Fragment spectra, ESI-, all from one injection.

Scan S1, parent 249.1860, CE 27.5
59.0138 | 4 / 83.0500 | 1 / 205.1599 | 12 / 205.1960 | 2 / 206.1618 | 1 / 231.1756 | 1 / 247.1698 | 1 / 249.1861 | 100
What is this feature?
Precursor loses CO2 to 205.1960. A weak lead: FA 16:3, C16H26O2, [M-H]-.

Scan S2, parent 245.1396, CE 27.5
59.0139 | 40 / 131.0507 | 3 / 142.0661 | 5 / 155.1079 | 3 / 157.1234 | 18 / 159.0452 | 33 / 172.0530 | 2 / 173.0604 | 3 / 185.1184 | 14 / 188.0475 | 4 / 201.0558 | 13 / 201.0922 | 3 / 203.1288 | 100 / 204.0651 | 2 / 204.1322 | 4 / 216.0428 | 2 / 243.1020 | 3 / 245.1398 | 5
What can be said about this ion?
Precursor loses C2H2O to 203.1288, C2H4O2 to 185.1184. Tentative composition C12H21O5-. The call may need more than this one scan.

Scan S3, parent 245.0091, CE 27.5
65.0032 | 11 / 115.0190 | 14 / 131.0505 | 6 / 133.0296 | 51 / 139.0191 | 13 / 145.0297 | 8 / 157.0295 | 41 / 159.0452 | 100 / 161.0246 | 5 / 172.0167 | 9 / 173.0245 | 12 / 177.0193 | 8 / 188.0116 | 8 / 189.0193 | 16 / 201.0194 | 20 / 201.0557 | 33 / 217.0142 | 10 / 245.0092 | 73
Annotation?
Precursor loses CO2 to 201.0194. Tentative composition C12H5O6-.

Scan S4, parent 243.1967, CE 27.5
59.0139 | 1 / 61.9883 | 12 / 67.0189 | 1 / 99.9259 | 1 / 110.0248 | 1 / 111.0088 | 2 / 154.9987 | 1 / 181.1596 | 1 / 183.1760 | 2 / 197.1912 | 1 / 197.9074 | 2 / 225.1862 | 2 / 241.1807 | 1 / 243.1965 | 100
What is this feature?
Precursor loses H2O to 225.1862, CH2O2 to 197.1912, C2H4O2 to 183.1760. The ion is C14H27O3-.

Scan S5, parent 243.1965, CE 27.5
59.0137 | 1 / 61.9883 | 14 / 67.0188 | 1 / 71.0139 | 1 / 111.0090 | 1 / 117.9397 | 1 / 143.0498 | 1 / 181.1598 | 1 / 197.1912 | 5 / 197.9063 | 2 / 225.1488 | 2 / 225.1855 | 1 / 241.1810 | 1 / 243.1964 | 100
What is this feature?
Precursor loses CH2O2 to 197.1912. The ion is C14H27O3-.

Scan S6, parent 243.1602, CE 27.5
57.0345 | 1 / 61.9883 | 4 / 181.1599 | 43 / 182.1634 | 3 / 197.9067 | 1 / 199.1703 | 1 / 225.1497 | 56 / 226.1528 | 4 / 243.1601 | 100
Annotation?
Precursor loses H2O to 225.1497. [M-H]- of C13H24O4; probably Brassylic acid, O=C(O)CCCCCCCCCCCC(=O)O or a near isomer. Likely class: Fatty Acyls.
Structure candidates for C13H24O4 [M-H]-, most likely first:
Brassylic acid, O=C(O)CCCCCCCCCCCC(=O)O (0.86)
not listed (0.14)

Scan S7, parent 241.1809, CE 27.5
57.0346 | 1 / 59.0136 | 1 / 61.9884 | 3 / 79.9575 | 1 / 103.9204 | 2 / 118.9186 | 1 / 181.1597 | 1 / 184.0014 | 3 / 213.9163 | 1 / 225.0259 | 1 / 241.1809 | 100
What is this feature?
Precursor loses C2H4O2 to 181.1597. Tentative composition C14H25O3-.

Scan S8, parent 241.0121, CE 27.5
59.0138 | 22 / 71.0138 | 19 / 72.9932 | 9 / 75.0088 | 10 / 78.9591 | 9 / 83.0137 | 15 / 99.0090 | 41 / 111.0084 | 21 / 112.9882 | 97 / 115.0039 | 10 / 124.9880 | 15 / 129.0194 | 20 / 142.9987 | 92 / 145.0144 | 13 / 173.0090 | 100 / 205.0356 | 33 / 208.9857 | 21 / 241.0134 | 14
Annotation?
Precursor loses CH4O to 208.9857, HCl to 205.0356. By mass alone: 145.0144 C5H5O5-, 142.9987 C5H3O5-, 129.0194 C5H5O4-, 99.0090 C4H3O3-, 83.0137 C4H3O2-, 75.0088 C2H3O3-, 71.0138 C3H3O2-, 59.0138 C2H3O2-. Formula: undetermined. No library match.

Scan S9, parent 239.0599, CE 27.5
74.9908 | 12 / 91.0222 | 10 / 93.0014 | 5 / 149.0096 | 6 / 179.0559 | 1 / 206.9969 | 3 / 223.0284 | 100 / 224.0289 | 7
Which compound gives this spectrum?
Ranked ion formulas (unconfirmed): C8H15O6S- (80% of fragment height). If right, neutral C8H16O6S, [M-H]-. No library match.

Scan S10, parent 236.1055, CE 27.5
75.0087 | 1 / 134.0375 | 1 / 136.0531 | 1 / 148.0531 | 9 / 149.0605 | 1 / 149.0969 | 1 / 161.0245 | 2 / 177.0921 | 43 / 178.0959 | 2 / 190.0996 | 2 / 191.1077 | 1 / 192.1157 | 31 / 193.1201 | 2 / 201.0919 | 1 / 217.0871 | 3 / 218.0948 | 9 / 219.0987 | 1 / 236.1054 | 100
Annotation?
Precursor loses H2O to 218.0948, CO2 to 192.1157. Formula: undetermined. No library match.

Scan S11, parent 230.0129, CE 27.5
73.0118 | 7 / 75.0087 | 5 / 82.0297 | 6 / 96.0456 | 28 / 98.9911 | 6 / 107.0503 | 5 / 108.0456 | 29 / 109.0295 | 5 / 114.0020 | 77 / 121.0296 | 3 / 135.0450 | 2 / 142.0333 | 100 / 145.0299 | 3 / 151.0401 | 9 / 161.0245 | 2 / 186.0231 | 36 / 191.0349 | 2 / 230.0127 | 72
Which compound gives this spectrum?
Precursor loses CO2 to 186.0231. [M-H]- of C8H9NO5S; best candidate, uncertain: O=C(O)C1CSC2(C(=O)O)CCC(=O)N12. Likely class: Carboxylic acids and derivatives.
Structure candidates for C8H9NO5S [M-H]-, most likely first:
O=C(O)C1CSC2(C(=O)O)CCC(=O)N12 (0.53)
not listed (0.47)

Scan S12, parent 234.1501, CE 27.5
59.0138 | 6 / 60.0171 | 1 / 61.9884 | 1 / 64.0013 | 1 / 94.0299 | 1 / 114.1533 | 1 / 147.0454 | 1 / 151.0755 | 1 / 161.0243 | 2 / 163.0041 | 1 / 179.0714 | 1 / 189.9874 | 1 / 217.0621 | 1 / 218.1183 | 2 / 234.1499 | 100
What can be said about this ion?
By mass alone: 94.0299 C5H4NO-, 59.0138 C2H3O2-. Formula: undetermined. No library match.

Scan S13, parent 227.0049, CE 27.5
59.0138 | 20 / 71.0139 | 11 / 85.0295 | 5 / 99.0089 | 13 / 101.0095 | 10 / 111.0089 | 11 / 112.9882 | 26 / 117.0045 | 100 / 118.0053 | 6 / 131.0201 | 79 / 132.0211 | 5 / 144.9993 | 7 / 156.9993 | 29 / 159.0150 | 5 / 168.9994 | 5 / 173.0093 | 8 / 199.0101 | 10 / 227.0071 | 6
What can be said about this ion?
Formula: undetermined. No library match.

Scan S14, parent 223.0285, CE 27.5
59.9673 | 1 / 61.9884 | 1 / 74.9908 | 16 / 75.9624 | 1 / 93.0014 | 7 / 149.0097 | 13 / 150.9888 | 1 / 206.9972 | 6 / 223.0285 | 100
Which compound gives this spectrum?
Ranked ion formulas (unconfirmed): C7H11O6S- (89% of fragment height). If right, neutral C7H12O6S, [M-H]-. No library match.

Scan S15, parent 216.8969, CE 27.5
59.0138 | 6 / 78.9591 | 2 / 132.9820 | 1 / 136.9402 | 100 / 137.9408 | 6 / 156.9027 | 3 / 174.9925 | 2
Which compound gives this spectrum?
Reads as inorganic or metal-containing ion.

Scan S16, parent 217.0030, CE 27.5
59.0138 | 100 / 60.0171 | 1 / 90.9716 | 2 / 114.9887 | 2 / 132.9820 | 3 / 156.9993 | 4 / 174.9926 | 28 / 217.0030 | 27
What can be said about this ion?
Precursor loses C2H2O to 174.9926. By mass alone: 59.0138 C2H3O2-. Formula: undetermined. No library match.

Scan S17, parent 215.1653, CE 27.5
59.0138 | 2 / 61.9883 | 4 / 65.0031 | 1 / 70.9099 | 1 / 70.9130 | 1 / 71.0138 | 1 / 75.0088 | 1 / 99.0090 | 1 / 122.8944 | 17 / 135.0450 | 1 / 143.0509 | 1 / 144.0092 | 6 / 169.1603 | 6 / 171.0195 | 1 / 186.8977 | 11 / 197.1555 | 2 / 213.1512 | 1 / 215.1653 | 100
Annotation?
Precursor loses H2O to 197.1555, CH2O2 to 169.1603. Tentative composition C12H23O3-.

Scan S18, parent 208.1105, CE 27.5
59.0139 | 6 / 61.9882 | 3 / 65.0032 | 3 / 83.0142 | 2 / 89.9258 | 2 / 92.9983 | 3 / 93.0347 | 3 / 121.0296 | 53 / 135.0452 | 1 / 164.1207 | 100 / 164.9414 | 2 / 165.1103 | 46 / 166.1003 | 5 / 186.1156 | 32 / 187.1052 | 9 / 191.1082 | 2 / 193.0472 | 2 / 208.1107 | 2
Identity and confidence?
Precursor loses CO2 to 164.1207. By mass alone: 121.0296 C7H5O2-, 59.0139 C2H3O2-. Formula: undetermined. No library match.

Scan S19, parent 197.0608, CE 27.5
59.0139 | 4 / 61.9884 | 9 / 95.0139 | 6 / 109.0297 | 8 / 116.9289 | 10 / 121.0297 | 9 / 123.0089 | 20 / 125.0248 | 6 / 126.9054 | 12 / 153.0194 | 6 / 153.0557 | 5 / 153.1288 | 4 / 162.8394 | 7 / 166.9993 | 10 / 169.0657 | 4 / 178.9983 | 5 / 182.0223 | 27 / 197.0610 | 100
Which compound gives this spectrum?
Precursor loses CO to 169.0657. Tentative composition C13H9O2-.

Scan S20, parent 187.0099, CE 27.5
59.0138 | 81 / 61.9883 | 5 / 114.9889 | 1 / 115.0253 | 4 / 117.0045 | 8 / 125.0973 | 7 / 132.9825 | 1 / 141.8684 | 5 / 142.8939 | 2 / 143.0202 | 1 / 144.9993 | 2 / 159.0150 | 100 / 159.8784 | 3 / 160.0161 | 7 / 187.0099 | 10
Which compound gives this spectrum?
Precursor loses CO to 159.0150. Formula: undetermined. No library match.

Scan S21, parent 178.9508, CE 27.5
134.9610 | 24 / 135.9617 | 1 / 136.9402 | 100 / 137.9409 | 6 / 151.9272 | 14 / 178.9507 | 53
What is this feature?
Reads as inorganic or metal-containing ion.

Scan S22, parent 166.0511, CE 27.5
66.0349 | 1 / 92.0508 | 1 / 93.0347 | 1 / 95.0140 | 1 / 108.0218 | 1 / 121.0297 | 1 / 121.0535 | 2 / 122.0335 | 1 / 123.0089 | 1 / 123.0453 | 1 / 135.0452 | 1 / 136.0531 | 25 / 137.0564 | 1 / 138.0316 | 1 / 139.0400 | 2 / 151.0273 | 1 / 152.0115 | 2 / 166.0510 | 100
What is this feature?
Ion C8H8NO3-, likely [M-H]- of C8H9NO3; structure open.

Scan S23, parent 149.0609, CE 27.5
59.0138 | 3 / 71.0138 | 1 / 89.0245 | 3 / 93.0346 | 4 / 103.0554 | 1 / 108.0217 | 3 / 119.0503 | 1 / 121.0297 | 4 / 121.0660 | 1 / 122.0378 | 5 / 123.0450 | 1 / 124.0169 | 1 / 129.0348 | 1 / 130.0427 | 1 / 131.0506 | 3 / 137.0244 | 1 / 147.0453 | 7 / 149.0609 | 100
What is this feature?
Precursor loses H2O to 131.0506, CO to 121.0660, C2H4 to 121.0297, C6H6 to 71.0138. The ion is C9H9O2-. Likely class: Phenols.

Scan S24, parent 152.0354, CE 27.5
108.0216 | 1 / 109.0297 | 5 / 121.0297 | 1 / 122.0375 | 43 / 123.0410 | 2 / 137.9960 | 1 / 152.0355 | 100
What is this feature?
Precursor loses HNCO to 109.0297. The ion is C7H6NO3-.

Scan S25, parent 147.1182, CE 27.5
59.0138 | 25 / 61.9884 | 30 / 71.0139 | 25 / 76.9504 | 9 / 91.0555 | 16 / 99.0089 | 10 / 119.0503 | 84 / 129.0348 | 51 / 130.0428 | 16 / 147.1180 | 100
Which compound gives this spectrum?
Precursor loses C4H8 to 91.0555. By mass alone: 91.0555 C7H7-. Formula: undetermined. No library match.

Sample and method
Organism listed for the study: Nephrolepis auriculata
Instrument: Q Exactive
Title: Reference metabolome of Nephrolepis auriculata, several tissues, redundant spectra removed
